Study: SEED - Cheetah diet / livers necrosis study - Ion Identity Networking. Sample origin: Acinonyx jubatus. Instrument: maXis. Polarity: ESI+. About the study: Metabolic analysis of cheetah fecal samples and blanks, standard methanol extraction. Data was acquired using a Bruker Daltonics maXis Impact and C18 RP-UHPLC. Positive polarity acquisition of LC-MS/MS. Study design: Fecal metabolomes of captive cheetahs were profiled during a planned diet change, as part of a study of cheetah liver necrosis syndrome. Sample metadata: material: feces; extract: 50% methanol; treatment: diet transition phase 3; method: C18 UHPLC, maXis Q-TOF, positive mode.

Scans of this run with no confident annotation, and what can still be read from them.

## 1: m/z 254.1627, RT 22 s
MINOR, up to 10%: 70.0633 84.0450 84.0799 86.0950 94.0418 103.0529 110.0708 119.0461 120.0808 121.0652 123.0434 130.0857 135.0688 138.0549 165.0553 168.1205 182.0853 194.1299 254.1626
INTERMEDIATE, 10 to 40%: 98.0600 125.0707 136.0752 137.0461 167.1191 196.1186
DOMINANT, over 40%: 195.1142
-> Tentatively Verpacamide A, NC(N)=NCCCC1NC(=O)C2CCCN2C1=O or a related isomer (C11H19N5O2, [M+H]+).
Peak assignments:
- m/z 98.0600 C5H8NO+
- m/z 110.0708 C5H8N3+
- m/z 120.0808 C8H10N+
- m/z 125.0707 C6H9N2O+
- m/z 136.0752 C8H10NO+
- m/z 137.0461 C5H5N4O+
- m/z 167.1191 C9H15N2O+ (C2H5N3O lost)
- m/z 194.1299 C10H16N3O+ (CH4N2O lost)
- m/z 195.1142 C10H15N2O2+ (CH5N3 lost)
- m/z 254.1626 C11H20N5O2+ precursor
Ranked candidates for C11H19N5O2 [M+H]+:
- Verpacamide A, NC(N)=NCCCC1NC(=O)C2CCCN2C1=O 64%
- something else 36%

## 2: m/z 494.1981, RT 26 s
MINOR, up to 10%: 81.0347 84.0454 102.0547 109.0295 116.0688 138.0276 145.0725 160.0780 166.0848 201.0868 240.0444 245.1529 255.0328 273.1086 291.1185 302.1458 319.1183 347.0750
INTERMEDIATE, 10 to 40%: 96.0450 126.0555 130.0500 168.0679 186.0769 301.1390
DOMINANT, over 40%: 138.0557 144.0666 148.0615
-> Tentatively CC(=O)NC1C(O)OC(CO)C(O)C1OC(C)C(=O)NC(C)C(=O)NC(CCC(=O)O)C(=O)O or a related isomer (C19H31N3O12, [M+H]+).
Peak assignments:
- m/z 84.0454 C4H6NO+
- m/z 96.0450 C5H6NO+
- m/z 102.0547 C4H8NO2+
- m/z 109.0295 C6H5O2+
- m/z 126.0555 C6H8NO2+
- m/z 130.0500 C5H8NO3+
- m/z 138.0557 C7H8NO2+
- m/z 144.0666 C6H10NO3+
- m/z 148.0615 C5H10NO4+
- m/z 168.0679 C11H8N2+•
- m/z 186.0769 C8H12NO4+
- m/z 201.0868 C8H13N2O4+
- m/z 273.1086 C11H17N2O6+
- m/z 301.1390 C13H21N2O6+
- m/z 302.1458 C10H24NO9+
Ranked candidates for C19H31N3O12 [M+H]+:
- CC(=O)NC1C(O)OC(CO)C(O)C1OC(C)C(=O)NC(C)C(=O)NC(CCC(=O)O)C(=O)O 57%
- something else 43%

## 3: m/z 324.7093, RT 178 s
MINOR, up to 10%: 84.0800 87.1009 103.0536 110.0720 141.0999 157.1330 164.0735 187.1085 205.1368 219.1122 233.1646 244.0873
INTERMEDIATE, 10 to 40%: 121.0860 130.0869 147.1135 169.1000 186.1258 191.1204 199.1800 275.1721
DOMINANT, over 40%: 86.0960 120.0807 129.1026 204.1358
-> Low-mass fragments fit 120.0807 C8H10N+, 86.0960 C5H12N+, 84.0800 C5H10N+. Often a marker: 120.0807 (phenylalanine immonium), 86.0960 (leucine or isoleucine immonium); isomers are possible. No formula scored well. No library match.

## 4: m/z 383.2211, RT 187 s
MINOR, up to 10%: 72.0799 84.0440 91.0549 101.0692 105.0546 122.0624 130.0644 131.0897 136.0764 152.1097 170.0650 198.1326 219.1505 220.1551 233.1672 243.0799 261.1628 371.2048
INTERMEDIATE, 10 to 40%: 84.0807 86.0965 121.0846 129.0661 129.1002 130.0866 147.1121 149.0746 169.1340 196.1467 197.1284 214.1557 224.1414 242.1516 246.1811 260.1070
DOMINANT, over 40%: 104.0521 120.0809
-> Low-mass fragments fit 129.0661 C5H9N2O2+, 120.0809 C8H10N+, 91.0549 C7H7+, 86.0965 C5H12N+, 84.0807 C5H10N+. Often a marker: 120.0809 (phenylalanine immonium); isomers are possible. No formula scored well. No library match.

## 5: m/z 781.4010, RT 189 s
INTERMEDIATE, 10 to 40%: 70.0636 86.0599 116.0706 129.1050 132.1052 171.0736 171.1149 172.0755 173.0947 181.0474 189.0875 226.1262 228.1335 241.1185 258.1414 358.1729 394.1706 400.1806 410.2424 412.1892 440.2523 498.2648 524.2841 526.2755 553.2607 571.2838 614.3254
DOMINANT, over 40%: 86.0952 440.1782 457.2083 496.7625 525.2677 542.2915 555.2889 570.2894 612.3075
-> Low-mass fragments fit 116.0706 C5H10NO2+, 86.0599 C4H8NO+. No formula scored well. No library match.

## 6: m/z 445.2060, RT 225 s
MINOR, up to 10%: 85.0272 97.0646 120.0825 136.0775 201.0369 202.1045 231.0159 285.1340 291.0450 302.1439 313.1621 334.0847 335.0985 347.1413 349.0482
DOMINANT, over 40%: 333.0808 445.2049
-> Tentatively 1-Octen-3-yl primeveroside, C=CC(CCCCC)OC1OC(COC2OCC(O)C(O)C2O)C(O)C(O)C1O or a related isomer (C19H34O10, [M+Na]+). Class: Fatty Acyls.
Peak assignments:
- m/z 85.0272 C2H6NaO2+
- m/z 97.0646 C6H9O+
- m/z 201.0369 C6H10NaO6+
- m/z 231.0159 C8H7O8+
- m/z 313.1621 C14H26NaO6+
- m/z 333.0808 C11H18NaO10+
- m/z 445.2049 C19H34NaO10+ precursor
Ranked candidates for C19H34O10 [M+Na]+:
- 1-Octen-3-yl primeveroside, C=CC(CCCCC)OC1OC(COC2OCC(O)C(O)C2O)C(O)C(O)C1O 33%
- something else 67%

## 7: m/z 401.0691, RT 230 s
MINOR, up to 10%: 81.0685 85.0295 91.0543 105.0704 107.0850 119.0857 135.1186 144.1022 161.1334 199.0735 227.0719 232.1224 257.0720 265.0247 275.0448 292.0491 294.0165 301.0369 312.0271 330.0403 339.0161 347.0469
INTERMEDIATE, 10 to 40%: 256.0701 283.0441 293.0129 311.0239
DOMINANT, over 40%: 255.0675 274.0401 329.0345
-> Low-mass fragments fit 161.1334 C12H17+, 91.0543 C7H7+. No formula scored well. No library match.

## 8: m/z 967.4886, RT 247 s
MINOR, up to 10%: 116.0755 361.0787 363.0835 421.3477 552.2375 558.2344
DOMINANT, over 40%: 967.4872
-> Best ion formula, uncertain: C47H76NaO19+.
Peak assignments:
- m/z 361.0787 C14H17O11+
- m/z 558.2344 C26H38O13+•
- m/z 967.4872 C47H76NaO19+ precursor
Ranked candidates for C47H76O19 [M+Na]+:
- Kudzusaponin SA2, CC1(C)CC2C3=CCC4C5(C)CCC(OC6OC(C(=O)O)C(O)C(O)C6OC6OC(CO)C(O)C(O)C6O)C(C)(CO)C5CCC4(C)C3(C)CCC2(C)C(OC2OCC(O)C(O)C2O)C1O 22%
- CC1(C)CC2C3=CCC4C5(C)CCC(OC6OC(C(=O)O)C(O)C(O)C6OC6OC(CO)C(O)C(O)C6O)C(C)(CO)C5CCC4(C)C3(C)CCC2(C)C(O)C1OC1OCC(O)C(O)C1O 3%
- something else 75%
